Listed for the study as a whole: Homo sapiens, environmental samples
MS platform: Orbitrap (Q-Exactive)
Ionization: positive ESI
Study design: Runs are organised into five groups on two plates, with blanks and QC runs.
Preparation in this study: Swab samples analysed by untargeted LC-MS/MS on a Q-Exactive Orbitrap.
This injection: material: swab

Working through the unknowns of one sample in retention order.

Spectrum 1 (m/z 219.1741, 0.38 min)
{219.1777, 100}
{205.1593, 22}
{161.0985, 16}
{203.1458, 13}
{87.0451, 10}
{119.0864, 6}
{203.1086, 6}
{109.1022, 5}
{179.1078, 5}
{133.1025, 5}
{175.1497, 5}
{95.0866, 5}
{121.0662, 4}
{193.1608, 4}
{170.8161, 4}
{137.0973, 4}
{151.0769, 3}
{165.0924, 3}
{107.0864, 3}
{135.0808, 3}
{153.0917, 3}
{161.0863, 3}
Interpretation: Fragments with one fitting formula: 135.0808 C9H11O+, 119.0864 C9H11+, 109.1022 C8H13+, 107.0864 C8H11+, 95.0866 C7H11+.

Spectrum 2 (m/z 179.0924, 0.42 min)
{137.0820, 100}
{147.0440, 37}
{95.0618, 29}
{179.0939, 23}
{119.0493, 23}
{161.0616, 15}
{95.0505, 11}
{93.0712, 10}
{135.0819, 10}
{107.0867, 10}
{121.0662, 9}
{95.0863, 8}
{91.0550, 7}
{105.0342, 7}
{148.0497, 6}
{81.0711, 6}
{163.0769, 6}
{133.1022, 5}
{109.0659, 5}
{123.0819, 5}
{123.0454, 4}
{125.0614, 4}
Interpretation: Best ion formula, uncertain: C8H11N4O+. A better scan would help confirm this.

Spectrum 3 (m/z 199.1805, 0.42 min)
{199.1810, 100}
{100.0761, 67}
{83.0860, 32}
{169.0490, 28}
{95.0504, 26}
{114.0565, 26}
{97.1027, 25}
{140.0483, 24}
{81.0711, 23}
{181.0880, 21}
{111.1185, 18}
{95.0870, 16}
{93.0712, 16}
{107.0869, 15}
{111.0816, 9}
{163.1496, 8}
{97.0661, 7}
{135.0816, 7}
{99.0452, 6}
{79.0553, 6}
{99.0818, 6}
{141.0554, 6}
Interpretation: Best ion formula, uncertain: C11H23N2O+. This ion alone may not settle the call.

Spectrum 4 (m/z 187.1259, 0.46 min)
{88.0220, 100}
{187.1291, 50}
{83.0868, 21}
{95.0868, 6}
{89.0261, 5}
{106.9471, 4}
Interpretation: Tentative formulas, best first: C9H19N2S+ (57% of fragment height).

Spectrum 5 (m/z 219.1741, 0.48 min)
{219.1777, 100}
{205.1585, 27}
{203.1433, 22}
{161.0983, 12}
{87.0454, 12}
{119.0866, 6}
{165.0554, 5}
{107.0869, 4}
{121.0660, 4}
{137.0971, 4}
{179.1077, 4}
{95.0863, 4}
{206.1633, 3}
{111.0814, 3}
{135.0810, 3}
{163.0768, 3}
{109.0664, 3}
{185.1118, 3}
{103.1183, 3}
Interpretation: Fragments with one fitting formula: 137.0971 C9H13O+, 135.0810 C9H11O+, 111.0814 C7H11O+, 95.0863 C7H11+.

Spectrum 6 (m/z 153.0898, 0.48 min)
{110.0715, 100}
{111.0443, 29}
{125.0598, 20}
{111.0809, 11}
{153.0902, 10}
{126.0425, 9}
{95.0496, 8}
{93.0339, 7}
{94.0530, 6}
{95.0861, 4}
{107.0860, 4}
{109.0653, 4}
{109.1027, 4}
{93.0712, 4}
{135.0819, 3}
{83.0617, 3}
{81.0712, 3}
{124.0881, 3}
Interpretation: Ion C9H13O2+, likely [M+H]+ of C9H12O2; structure open.

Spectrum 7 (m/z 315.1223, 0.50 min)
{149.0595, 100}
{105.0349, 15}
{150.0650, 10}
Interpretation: Ion C18H19O5+, likely [M+H]+ of C18H18O5; structure open. A better scan would help confirm this.
Possible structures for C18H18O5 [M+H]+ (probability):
Diethylene glycol dibenzoate, O=C(OCCOCCOC(=O)c1ccccc1)c1ccccc1, p=12%
not listed, p=88%
Annotated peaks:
149.0595: C9H9O2+ (loss of C9H10O3)

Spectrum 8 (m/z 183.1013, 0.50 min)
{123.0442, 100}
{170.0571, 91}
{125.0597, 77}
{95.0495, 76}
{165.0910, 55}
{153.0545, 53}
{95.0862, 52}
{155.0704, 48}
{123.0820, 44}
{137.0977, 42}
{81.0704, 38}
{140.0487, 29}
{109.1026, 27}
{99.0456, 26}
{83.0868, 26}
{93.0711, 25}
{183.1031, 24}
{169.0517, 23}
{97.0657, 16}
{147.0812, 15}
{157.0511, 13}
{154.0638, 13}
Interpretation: Ion C10H15O3+, likely [M+H]+ of C10H14O3; structure open.
Annotated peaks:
183.1031: C10H15O3+ (precursor)
165.0910: C10H13O2+ (loss of H2O)
155.0704: C8H11O3+ (loss of C2H4)
153.0545: C8H9O3+ (loss of C2H6)
147.0812: C10H11O+ (loss of 2 H2O)
125.0597: C7H9O2+ (loss of C3H6O)
123.0442: C7H7O2+ (loss of C3H8O)
97.0657: C6H9O+ (loss of C4H6O2)
95.0862: C7H11+ (loss of C3H4O3)
95.0495: C6H7O+ (loss of C4H8O2)
81.0704: C6H9+ (loss of C4H6O3)

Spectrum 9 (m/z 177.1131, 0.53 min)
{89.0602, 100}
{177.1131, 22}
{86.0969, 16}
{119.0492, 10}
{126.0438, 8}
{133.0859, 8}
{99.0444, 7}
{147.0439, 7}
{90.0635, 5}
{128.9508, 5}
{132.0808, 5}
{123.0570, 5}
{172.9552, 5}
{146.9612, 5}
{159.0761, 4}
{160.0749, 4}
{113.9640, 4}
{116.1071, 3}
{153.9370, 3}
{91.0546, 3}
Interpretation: The ion at 89.0602 would be the monomer if this is a proton-bound dimer. Fragments with one fitting formula: 132.0808 C9H10N+, 89.0602 C4H9O2+, 86.0969 C5H12N+. Often a marker: 89.0602 (polyethylene glycol unit), 86.0969 (leucine or isoleucine immonium); isomers are possible.

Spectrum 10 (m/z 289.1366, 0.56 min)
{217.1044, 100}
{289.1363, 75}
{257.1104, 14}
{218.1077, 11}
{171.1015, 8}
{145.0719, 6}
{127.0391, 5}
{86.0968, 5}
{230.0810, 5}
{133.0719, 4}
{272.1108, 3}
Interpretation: Ion C8H17N8O4+, likely [M+H]+ of C8H16N8O4; structure open. A better scan would help confirm this.
Possible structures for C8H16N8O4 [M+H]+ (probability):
O=C1NCNC(=O)NCNC(=O)NCNC(=O)NCN1 (in silico), p=11%
NC(=O)N1CNC(=O)NCN(C(N)=O)CNC(=O)NC1 (in silico), p=3%
not listed, p=86%
Annotated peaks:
289.1363: C8H17N8O4+ (precursor)
217.1044: C6H13N6O3+ (loss of C2H4N2O)
145.0719: C4H9N4O2+ (loss of C4H8N4O2)

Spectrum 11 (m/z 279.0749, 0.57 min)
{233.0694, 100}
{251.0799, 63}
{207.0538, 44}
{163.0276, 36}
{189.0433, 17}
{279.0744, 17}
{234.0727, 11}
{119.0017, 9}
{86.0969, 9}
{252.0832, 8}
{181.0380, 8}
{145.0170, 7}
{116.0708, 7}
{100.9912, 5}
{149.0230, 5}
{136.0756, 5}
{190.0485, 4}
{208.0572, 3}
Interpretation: Likely metal adduct ion.

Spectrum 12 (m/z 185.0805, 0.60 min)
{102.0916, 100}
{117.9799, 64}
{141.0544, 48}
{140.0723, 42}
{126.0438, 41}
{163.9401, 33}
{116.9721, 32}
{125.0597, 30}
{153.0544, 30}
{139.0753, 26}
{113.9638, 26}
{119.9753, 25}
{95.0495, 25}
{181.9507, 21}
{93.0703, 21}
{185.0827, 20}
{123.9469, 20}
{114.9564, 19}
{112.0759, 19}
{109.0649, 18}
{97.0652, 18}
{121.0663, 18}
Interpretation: The ion is C9H13O4+. A better scan would help confirm this. Some main peaks are unassigned, so the spectrum may be mixed.

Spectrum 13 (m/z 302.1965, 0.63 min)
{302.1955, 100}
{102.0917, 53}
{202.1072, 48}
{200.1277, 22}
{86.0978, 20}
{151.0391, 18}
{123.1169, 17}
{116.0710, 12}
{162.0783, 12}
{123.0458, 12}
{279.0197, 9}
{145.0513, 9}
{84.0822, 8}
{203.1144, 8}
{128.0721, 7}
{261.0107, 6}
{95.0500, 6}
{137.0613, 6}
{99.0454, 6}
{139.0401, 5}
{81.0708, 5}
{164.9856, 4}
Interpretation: Best ion formula, uncertain: C15H28NO5+.
Possible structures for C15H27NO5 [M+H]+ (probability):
CC1(C)CC(O)CC(C)(C)N1CCOC(=O)CCC(=O)O, p=41%
CC1(C)CC(OC(=O)CCC(=O)O)CC(C)(C)N1CCO, p=8%
not listed, p=51%
Annotated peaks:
302.1955: C15H28NO5+ (precursor)
202.1072: C9H16NO4+ (loss of C6H12O)
200.1277: C10H18NO3+ (loss of C5H10O2)
151.0391: C8H7O3+ (loss of C7H21NO2)
139.0401: C7H7O3+ (loss of C8H21NO2)
123.1169: C9H15+ (loss of C6H13NO5)
116.0710: C5H10NO2+ (loss of C10H18O3)
102.0917: C5H12NO+
95.0500: C6H7O+
81.0708: C6H9+

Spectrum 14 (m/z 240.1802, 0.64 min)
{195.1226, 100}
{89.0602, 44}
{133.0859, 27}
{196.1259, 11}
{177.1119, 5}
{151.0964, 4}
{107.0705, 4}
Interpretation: Likely 3,6,9,12-Tetraoxatetradecan-1-ol, CCOCCOCCOCCOCCO (C10H22O5, [M+NH4]+).
Possible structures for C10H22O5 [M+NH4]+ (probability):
3,6,9,12-Tetraoxatetradecan-1-ol, CCOCCOCCOCCOCCO, p=73%
not listed, p=27%
Annotated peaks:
195.1226: C8H19O5+ (loss of C2H7N)
177.1119: C8H17O4+ (loss of C2H9NO)
151.0964: C6H15O4+ (*OCCOCCOCCO)
89.0602: C4H9O2+ (loss of C6H17NO3)

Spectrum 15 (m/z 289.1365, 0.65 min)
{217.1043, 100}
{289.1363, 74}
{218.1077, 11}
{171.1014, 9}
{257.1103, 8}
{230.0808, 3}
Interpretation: Best ion formula, uncertain: C8H17N8O4+. A better scan would help confirm this.
Annotated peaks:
289.1363: C8H17N8O4+ (precursor)
217.1043: C6H13N6O3+ (loss of C2H4N2O)

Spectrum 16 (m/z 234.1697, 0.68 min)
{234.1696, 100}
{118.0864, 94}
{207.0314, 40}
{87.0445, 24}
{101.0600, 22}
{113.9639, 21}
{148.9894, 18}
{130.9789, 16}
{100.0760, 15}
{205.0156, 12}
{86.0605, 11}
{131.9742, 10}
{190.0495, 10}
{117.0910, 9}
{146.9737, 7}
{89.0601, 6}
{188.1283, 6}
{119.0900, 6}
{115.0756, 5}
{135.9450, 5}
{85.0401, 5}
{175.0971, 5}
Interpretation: Best ion formula, uncertain: C11H24NO4+.
Annotated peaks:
234.1696: C11H24NO4+ (precursor)
188.1283: C9H18NO3+ (loss of C2H6O)
175.0971: C8H15O4+ (loss of C3H9N)
118.0864: C5H12NO2+ (loss of C6H12O2)
117.0910: C6H13O2+ (loss of C5H11NO2)
115.0756: C6H11O2+ (loss of C5H13NO2)
101.0600: C5H9O2+ (loss of C6H15NO2)
100.0760: C5H10NO+ (loss of C6H14O3)
89.0601: C4H9O2+ (loss of C7H15NO2)
87.0445: C4H7O2+ (loss of C7H17NO2)
86.0605: C4H8NO+ (loss of C7H16O3)

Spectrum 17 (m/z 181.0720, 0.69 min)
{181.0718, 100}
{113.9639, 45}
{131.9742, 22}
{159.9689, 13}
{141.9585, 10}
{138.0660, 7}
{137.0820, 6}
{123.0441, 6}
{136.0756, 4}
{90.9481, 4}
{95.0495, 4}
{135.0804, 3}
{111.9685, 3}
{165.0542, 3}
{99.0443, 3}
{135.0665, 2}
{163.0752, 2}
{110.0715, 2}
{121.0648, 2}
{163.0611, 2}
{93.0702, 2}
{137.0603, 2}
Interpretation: Best ion formula, uncertain: C7H9N4O2+.

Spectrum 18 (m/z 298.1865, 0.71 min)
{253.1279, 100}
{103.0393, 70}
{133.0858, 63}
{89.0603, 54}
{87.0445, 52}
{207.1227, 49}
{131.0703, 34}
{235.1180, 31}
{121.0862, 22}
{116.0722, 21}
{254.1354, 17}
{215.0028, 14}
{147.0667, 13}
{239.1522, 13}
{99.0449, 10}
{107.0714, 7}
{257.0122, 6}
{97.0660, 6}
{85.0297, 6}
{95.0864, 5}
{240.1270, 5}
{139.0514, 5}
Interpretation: Best ion formula, uncertain: C12H28NO7+.
Annotated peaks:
253.1279: C10H21O7+ (loss of C2H7N)
235.1180: C10H19O6+ (loss of C2H9NO)
207.1227: C9H19O5+ (loss of C3H9NO2)
131.0703: C6H11O3+ (loss of C6H17NO4)
121.0862: C5H13O3+ (loss of C7H15NO4)
107.0714: C4H11O3+ (loss of C8H17NO4)
103.0393: C4H7O3+ (loss of C8H21NO4)
99.0449: C5H7O2+ (loss of C7H21NO5)
95.0864: C7H11+
89.0603: C4H9O2+
87.0445: C4H7O2+

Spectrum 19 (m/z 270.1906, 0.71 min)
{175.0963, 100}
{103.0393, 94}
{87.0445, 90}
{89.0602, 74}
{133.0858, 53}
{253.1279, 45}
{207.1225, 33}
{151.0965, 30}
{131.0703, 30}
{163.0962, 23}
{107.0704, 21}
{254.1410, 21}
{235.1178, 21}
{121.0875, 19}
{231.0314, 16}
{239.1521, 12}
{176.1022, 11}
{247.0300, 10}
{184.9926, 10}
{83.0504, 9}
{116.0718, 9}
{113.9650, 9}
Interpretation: Ion C11H28NO6+, likely [M+NH4]+ of C11H24O6; structure open.
Annotated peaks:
207.1225: C9H19O5+ (loss of C2H9NO)
175.0963: C8H15O4+ (loss of C3H13NO2)
151.0965: C6H15O4+ (loss of C5H13NO2)
131.0703: C6H11O3+ (loss of C5H17NO3)
107.0704: C4H11O3+ (loss of C7H17NO3)
103.0393: C4H7O3+ (loss of C7H21NO3)
89.0602: C4H9O2+ (loss of C7H19NO4)
87.0445: C4H7O2+ (loss of C7H21NO4)

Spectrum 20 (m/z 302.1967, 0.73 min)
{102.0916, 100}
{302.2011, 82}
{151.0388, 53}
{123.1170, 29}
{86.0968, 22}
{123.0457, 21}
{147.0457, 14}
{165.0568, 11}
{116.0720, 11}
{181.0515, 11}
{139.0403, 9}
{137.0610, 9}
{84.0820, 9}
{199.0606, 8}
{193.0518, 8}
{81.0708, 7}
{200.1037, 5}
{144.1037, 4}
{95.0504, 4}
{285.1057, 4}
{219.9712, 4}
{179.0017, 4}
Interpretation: Fragments with one fitting formula: 123.1170 C9H15+, 102.0916 C5H12NO+, 86.0968 C5H12N+, 81.0708 C6H9+. Often a marker: 86.0968 (leucine or isoleucine immonium); isomers are possible.

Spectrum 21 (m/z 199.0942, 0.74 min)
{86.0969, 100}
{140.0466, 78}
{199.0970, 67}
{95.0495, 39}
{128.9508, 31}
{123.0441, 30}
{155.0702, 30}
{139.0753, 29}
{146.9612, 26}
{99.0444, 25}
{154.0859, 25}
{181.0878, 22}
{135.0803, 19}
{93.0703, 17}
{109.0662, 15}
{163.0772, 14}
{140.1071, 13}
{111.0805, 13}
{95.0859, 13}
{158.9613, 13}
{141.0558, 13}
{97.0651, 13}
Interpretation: No annotation.

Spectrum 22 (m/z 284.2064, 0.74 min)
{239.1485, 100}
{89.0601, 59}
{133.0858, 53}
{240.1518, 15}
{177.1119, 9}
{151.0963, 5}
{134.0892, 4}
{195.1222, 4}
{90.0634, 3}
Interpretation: Tentatively 3,6,9,12,15-Pentaoxaheptadecan-1-ol, CCOCCOCCOCCOCCOCCO (C12H26O6, [M+NH4]+).
Possible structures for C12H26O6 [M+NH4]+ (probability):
3,6,9,12,15-Pentaoxaheptadecan-1-ol, CCOCCOCCOCCOCCOCCO, p=55%
not listed, p=45%
Annotated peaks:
239.1485: C10H23O6+ (loss of C2H7N)
151.0963: C6H15O4+ (loss of C6H15NO2)
89.0601: C4H9O2+ (loss of C8H21NO4)
